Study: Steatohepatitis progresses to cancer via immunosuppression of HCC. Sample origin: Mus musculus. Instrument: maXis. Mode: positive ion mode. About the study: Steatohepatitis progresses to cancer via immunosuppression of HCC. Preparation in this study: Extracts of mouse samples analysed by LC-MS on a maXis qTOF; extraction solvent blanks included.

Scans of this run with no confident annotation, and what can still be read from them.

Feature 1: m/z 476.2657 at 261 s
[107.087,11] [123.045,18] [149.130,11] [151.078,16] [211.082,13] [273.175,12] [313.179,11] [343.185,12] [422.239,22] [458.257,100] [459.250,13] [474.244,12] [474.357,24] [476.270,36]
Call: Candidate ion formulas, none certain: C23H42NO7S+ (score 0.09, explains 60%). Losses from the precursor: H2O to 458.257. Fragments with one fitting formula: 107.087 C8H11+.

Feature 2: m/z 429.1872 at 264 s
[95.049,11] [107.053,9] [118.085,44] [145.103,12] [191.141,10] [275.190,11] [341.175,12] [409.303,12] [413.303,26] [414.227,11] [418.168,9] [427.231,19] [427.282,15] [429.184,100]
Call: Ion formula probably C18H34N2NaO4S2+. This ion alone may not settle the call.

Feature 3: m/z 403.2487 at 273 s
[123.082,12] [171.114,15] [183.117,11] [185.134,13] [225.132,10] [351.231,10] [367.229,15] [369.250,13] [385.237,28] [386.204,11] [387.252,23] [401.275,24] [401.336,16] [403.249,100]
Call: The ion is C24H35O5+.

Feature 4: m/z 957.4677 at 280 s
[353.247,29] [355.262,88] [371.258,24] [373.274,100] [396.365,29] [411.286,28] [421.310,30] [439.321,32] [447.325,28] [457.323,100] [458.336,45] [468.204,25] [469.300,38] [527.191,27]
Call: Ion formula probably C47H73O20+.

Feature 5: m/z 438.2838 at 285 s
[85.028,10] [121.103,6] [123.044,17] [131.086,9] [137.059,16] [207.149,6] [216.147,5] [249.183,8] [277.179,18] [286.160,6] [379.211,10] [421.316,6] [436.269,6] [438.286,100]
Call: Losses from the precursor: C3H9N to 379.211. Fragments with one fitting formula: 131.086 C10H11+, 85.028 C4H5O2+.

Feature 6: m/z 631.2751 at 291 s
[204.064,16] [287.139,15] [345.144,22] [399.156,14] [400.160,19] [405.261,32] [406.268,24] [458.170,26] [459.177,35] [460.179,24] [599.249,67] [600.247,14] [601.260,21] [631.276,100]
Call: Losses from the precursor: CH4O to 599.249.

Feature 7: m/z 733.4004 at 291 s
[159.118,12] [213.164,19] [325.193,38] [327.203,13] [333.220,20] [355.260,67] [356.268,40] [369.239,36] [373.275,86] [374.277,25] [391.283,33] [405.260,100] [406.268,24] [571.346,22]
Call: The ion is C36H61O15+. A better scan would help confirm this.

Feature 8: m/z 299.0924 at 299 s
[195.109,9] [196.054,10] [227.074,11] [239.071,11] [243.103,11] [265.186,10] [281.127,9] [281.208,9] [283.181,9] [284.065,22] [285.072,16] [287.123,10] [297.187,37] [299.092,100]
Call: Ion formula probably C17H15O5+.
